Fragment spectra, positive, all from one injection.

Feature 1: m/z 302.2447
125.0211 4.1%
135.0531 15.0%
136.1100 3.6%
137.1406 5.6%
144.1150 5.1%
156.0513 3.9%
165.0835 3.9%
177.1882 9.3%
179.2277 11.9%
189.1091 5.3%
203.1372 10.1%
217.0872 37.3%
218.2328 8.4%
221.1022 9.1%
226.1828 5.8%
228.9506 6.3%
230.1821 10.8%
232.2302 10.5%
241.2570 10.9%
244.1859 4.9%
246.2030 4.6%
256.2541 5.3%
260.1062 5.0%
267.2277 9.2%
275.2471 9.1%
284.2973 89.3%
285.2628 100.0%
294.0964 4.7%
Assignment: Ion formula C18H33NNaO+; adduct and structure open. This ion alone may not settle the call. Much of the strong signal is not assigned to this ion. RT = 24.4 min

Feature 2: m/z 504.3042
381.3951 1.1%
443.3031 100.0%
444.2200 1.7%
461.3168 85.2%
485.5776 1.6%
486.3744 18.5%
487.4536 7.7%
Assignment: Ion formula C23H48NNaO7P+; adduct and structure open. A better scan would help confirm this. RT = 24.4 min

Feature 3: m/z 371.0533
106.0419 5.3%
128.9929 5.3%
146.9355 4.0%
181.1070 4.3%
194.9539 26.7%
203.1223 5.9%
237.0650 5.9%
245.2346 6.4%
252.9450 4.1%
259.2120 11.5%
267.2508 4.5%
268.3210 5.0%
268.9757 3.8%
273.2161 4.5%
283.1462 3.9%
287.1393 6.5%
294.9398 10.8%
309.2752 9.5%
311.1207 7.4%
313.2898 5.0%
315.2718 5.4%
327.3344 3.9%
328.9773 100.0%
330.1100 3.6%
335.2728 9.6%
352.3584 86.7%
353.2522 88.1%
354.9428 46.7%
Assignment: Reads as metal adduct ion. A better scan would help confirm this. (p = 0.76). RT = 24.5 min

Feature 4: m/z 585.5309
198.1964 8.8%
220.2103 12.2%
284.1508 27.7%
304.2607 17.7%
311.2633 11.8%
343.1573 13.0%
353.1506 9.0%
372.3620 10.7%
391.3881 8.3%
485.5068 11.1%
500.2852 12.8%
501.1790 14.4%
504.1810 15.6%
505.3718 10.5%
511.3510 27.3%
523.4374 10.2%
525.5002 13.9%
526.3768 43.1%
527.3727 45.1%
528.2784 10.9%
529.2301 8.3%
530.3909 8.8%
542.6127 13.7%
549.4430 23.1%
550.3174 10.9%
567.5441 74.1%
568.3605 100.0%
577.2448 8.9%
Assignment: Ion formula C36H70N2NaO2+; adduct and structure open. This ion alone may not settle the call. Much of the strong signal is not assigned to this ion. RT = 24.5 min

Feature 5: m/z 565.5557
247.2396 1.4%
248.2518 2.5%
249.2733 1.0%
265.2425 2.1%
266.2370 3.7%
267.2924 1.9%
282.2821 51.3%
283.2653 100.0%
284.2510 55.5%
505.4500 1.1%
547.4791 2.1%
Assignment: Ion formula probably C36H71N2O2+. What was isolated is the M+2 isotope of that ion. RT = 24.5 min

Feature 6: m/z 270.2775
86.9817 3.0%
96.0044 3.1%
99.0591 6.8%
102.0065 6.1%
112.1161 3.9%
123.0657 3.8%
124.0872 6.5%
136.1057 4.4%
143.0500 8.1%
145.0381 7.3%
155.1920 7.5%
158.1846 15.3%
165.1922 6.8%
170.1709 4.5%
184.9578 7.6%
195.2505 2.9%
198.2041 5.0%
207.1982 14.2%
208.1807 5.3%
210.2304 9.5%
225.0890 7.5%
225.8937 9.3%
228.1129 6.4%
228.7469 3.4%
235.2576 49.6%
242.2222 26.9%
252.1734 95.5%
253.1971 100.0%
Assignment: Ion formula probably C17H36NO+. A better scan would help confirm this. RT = 24.8 min

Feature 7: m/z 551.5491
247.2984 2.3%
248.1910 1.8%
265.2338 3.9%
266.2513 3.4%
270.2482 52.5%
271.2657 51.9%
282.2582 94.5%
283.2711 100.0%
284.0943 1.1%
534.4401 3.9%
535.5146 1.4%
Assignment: Ion formula C35H71N2O2+; adduct and structure open. A better scan would help confirm this. Much of the strong signal is not assigned to this ion. RT = 25.2 min

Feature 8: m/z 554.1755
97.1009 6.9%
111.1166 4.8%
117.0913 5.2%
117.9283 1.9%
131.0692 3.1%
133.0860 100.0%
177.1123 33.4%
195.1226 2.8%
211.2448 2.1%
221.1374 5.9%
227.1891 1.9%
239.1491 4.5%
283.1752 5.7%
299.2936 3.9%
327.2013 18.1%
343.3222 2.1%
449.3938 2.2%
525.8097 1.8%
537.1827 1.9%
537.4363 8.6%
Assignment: By mass alone: 133.0860 C6H13O3+, 117.0913 C6H13O2+, 97.1009 C7H13+. Commonly read as 133.0860 (polyethylene glycol unit), though other structures fit. RT = 25.2 min

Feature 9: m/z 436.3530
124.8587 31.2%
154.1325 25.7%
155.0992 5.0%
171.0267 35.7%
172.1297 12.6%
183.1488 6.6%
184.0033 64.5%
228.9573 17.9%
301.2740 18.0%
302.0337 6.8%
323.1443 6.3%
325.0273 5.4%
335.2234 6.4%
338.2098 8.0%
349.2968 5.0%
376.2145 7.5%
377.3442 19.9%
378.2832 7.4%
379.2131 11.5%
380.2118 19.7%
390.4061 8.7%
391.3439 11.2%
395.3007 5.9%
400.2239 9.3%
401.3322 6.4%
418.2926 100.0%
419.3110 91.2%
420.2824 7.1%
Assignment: Ion formula C23H51NO4P+; adduct and structure open. A better scan would help confirm this. RT = 25.3 min

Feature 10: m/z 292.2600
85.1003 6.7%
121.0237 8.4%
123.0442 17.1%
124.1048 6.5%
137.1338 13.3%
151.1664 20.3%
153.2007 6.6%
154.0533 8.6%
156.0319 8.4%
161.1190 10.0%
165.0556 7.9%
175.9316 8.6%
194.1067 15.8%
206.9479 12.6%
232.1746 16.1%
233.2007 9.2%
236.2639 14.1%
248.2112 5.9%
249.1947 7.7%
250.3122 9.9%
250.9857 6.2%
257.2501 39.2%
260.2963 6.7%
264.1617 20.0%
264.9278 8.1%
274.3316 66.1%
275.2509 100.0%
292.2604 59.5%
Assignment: Ion formula probably C17H35NNaO+. This ion alone may not settle the call. Much of the strong signal is not assigned to this ion. RT = 25.3 min

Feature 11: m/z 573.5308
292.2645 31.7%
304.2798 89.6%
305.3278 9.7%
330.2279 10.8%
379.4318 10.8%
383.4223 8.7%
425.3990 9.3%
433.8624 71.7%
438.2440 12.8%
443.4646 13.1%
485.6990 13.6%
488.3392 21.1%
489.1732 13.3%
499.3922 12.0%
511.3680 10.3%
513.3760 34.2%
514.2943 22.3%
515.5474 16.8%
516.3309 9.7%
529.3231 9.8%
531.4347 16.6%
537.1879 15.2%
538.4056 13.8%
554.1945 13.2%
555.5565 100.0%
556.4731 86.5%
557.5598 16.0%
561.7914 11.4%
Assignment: Ion formula probably C35H70N2NaO2+. This ion alone may not settle the call. Much of the strong signal is not assigned to this ion. RT = 25.4 min

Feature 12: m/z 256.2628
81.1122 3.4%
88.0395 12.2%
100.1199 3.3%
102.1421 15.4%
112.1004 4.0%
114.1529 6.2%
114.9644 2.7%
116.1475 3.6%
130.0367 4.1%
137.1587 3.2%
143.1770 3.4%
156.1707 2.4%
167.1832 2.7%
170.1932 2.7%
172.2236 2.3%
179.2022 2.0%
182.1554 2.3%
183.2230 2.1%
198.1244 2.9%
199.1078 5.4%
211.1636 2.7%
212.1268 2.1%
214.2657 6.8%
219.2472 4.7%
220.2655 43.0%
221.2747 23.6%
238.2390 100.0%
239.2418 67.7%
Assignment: Ion formula probably C16H34NO+. Much of the strong signal is not assigned to this ion. RT = 25.4 min

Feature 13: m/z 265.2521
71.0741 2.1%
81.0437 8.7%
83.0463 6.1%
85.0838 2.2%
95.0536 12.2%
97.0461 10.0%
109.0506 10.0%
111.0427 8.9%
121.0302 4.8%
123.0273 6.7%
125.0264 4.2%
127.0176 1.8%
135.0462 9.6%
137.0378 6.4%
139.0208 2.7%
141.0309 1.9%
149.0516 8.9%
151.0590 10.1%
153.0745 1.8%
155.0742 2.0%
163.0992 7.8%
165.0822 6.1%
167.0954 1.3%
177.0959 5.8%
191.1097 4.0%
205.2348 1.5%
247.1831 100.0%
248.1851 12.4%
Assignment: Ion formula probably C18H33O+. A better scan would help confirm this. Much of the strong signal is not assigned to this ion. RT = 25.4 min

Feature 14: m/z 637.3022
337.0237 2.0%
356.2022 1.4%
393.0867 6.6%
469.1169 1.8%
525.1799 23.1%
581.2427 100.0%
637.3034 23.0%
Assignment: Ranked ion formulas (unconfirmed): C33H49O10S+ (100% of fragment height). If right, neutral C33H48O10S, [M+H]+. Assuming C33H49O10S+: main product ions: 581.2427 C29H41O10S+, 525.1799 C25H33O10S+, 393.0867 C15H21O10S+. Losses from the precursor: C4H8 to 581.2427. RT = 25.5 min

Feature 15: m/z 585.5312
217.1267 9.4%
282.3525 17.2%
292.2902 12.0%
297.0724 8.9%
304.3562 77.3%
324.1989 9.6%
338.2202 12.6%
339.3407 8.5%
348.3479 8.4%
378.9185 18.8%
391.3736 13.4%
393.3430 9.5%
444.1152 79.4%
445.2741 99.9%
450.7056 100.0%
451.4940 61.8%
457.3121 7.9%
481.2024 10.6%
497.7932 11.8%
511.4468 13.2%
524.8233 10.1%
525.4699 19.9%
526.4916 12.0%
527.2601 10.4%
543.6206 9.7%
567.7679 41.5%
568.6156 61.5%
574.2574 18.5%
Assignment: Ion formula C36H70N2NaO2+; adduct and structure open. This ion alone may not settle the call. Much of the strong signal is not assigned to this ion. RT = 25.6 min

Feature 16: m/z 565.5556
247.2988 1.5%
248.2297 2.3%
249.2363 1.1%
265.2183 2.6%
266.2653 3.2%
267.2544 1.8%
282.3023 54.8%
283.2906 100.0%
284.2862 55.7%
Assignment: Ion formula probably C36H71N2O2+. What was isolated is the M+2 isotope of that ion. RT = 25.6 min

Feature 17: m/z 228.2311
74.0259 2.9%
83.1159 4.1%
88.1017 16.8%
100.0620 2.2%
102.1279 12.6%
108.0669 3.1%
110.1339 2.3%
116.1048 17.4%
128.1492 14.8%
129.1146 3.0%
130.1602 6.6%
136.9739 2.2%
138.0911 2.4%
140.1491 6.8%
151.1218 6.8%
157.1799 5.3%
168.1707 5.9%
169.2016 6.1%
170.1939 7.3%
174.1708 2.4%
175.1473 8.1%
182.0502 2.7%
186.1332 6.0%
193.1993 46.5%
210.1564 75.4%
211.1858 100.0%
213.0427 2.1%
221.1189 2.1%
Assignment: Ion formula probably C14H30NO+. A better scan would help confirm this. Much of the strong signal is not assigned to this ion. RT = 25.6 min

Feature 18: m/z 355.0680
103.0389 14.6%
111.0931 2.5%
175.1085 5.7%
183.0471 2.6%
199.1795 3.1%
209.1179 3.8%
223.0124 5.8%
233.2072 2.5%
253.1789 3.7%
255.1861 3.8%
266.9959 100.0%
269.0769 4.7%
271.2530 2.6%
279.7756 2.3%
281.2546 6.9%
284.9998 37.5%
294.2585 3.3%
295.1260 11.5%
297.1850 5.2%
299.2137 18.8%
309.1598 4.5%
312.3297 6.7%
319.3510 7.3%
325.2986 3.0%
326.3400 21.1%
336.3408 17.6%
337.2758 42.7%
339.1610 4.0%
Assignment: Reads as siloxane background ion. A better scan would help confirm this. (p = 0.93). RT = 25.7 min

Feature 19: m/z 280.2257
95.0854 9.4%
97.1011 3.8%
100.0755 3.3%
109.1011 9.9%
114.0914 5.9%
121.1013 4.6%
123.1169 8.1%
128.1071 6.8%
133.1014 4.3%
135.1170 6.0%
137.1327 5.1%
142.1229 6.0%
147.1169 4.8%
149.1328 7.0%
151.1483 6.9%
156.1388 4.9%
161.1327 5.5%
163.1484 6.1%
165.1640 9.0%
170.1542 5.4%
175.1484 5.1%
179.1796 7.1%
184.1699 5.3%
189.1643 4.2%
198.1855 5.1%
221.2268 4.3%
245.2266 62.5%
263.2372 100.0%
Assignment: By mass alone: 170.1542 C10H20NO+, 165.1640 C12H21+, 163.1484 C12H19+, 161.1327 C12H17+, 151.1483 C11H19+, 149.1328 C11H17+, 142.1229 C8H16NO+, 137.1327 C10H17+, 135.1170 C10H15+, 128.1071 C7H14NO+, 123.1169 C9H15+, 114.0914 C6H12NO+, 109.1011 C8H13+, 95.0854 C7H11+. RT = 25.8 min

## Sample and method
Sample origin: Homo sapiens
MS platform: LTQ Orbitrap Velos
Method: lipidomics, positive mode
Treatment: icMERS-CoV infection
Material: Calu-3 2B4 cells
Time: 12 hours
Dataset: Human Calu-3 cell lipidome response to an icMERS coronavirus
